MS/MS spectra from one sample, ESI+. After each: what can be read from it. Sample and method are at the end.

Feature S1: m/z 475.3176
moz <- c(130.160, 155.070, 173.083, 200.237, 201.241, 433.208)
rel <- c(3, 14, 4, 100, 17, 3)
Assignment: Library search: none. Candidate ion formulas, none certain: C27H43N2O5+ (67% of fragment height). Retention time: 656 s.

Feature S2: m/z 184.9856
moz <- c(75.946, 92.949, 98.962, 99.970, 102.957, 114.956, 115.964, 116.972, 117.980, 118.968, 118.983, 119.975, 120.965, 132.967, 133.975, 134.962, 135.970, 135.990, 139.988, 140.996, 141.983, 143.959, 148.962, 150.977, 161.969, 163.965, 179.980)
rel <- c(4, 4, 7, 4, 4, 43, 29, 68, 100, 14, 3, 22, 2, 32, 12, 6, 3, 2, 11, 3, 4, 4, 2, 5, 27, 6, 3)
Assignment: Likely inorganic or metal-containing ion. Retention time: 654 s.

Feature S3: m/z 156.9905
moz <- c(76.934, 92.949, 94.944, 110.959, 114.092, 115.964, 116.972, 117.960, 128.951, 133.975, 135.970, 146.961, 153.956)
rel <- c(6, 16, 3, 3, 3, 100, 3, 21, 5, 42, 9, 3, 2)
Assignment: Likely inorganic or metal-containing ion. Retention time: 657 s.

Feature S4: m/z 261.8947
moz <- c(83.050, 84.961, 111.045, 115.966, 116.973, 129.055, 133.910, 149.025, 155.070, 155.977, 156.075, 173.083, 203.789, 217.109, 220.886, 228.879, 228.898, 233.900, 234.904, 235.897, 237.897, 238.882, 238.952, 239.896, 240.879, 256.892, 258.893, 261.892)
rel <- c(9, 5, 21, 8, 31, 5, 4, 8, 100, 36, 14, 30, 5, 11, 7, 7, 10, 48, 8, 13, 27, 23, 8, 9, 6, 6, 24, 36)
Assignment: Likely inorganic or metal-containing ion. Retention time: 655 s.

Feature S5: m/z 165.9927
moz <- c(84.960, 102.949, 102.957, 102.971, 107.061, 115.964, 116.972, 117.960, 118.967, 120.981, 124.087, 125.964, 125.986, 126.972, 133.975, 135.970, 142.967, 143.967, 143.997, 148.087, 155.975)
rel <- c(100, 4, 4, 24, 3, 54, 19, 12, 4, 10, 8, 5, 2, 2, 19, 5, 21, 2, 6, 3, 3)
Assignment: Likely inorganic or metal-containing ion. Retention time: 658 s.

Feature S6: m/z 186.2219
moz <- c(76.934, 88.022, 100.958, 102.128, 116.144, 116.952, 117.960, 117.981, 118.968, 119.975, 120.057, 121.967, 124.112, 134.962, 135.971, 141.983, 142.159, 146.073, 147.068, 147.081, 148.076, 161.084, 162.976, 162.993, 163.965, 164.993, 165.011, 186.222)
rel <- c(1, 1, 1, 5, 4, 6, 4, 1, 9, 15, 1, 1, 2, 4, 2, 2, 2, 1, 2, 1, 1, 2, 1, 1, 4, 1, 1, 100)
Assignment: Ion formula probably C12H28N+. The call may need more than this one scan. Retention time: 649 s.

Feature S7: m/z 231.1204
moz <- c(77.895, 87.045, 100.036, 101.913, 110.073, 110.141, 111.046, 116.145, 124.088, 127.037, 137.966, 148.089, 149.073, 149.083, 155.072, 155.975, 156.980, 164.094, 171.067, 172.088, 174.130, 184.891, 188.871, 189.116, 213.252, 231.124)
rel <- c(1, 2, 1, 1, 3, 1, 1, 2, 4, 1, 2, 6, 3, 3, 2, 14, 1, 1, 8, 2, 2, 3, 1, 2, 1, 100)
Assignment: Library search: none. No confident formula. Retention time: 653 s.

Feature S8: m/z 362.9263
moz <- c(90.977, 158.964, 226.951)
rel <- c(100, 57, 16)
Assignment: Likely salt cluster ion: C5H5O10Na6+. Retention time: 650 s.

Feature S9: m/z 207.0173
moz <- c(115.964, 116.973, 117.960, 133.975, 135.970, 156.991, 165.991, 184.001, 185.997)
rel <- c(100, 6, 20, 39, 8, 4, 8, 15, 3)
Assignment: Likely inorganic or metal-containing ion. Retention time: 656 s.

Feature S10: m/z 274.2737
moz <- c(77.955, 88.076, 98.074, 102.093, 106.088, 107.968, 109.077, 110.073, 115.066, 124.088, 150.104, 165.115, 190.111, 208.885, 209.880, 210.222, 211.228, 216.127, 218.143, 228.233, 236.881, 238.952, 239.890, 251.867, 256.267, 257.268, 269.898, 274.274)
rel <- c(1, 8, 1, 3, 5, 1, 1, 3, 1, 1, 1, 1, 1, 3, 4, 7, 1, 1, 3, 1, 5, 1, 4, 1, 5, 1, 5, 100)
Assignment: The ion is C16H36NO2+. Retention time: 652 s.

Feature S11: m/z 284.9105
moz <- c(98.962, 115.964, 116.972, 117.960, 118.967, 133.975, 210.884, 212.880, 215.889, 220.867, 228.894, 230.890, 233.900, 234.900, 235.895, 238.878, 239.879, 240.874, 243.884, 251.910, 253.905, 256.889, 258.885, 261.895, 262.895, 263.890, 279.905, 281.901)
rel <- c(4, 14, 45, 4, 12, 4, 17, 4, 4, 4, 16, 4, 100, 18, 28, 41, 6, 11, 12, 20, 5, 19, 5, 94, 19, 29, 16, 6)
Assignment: Likely inorganic or metal-containing ion. Retention time: 654 s.

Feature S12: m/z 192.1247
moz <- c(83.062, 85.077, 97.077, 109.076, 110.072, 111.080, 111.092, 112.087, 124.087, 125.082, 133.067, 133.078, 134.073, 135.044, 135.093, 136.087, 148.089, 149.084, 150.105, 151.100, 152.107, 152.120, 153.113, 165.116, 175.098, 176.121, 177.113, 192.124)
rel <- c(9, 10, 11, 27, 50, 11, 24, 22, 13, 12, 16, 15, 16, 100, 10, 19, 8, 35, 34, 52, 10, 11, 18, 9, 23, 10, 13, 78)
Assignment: The ion is C9H14N5+. Retention time: 651 s.

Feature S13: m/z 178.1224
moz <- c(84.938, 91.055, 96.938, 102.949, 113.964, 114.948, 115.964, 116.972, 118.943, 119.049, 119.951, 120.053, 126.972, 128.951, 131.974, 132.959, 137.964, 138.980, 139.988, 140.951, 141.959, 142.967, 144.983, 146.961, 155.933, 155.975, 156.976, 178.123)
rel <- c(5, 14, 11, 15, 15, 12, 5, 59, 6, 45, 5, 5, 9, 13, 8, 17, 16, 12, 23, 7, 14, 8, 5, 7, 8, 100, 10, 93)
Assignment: Ion formula probably C11H16NO+. Much of the strong signal is not assigned to this ion. Retention time: 659 s.

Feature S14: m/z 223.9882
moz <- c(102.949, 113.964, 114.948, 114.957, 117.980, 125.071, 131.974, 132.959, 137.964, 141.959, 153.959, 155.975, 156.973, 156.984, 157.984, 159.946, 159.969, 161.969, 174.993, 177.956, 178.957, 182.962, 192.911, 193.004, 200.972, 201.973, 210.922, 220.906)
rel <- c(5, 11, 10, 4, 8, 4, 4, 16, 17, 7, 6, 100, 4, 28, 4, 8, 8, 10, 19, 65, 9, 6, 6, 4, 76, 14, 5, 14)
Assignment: Likely inorganic or metal-containing ion. Retention time: 658 s.

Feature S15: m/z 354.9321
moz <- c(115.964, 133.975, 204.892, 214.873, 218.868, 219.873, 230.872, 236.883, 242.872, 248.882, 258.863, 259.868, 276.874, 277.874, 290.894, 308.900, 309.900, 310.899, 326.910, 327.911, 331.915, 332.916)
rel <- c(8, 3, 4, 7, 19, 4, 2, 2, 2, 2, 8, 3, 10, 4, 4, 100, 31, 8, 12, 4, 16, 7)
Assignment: Likely inorganic or metal-containing ion. Retention time: 652 s.

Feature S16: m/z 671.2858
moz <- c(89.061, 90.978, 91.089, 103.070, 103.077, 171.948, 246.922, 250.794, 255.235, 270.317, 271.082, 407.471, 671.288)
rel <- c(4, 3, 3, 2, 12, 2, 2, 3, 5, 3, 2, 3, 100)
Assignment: Ion formula probably C30H48NaO15+. Another ion of the same compound would help confirm this. Retention time: 653 s.
Assigned peaks: 671.288 C30H48NaO15+ (precursor); 103.077 C5H11O2+; 90.978 C3NaO2+; 89.061 C4H9O2+

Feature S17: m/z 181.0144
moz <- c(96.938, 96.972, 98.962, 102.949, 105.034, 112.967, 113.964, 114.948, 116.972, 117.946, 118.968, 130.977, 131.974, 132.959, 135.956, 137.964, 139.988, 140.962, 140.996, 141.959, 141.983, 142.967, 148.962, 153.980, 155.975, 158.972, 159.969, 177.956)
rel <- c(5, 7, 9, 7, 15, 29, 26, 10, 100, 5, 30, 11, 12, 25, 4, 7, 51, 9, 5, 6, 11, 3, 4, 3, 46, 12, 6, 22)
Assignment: Likely inorganic or metal-containing ion. Retention time: 657 s.

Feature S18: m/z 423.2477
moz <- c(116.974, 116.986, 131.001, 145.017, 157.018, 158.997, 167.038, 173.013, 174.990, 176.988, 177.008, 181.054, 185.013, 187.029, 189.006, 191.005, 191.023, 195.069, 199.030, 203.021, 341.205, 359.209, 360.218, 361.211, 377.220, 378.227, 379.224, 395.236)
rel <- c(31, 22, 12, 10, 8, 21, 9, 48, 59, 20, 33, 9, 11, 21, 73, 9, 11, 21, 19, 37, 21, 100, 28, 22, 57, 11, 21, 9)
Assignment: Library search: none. No confident formula. Losses from the precursor: CH3NO to 378.227. Retention time: 654 s.

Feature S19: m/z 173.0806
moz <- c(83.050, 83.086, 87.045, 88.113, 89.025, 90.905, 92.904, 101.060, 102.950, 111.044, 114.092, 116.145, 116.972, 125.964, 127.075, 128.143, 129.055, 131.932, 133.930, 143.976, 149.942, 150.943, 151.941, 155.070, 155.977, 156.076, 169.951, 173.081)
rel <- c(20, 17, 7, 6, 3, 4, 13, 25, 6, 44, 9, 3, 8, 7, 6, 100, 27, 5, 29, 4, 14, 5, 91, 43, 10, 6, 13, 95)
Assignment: The ion is C8H13O4+. This scan alone may not settle the call. Retention time: 657 s.

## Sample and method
Organism or sample type: Homo sapiens
Mass spectrometer: Q Exactive
Study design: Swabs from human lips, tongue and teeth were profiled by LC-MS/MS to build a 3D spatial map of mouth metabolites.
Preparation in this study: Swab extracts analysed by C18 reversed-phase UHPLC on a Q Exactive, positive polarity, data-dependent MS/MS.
Method: C18 RP-UHPLC, Q Exactive, positive mode
Material: mouth swab
Data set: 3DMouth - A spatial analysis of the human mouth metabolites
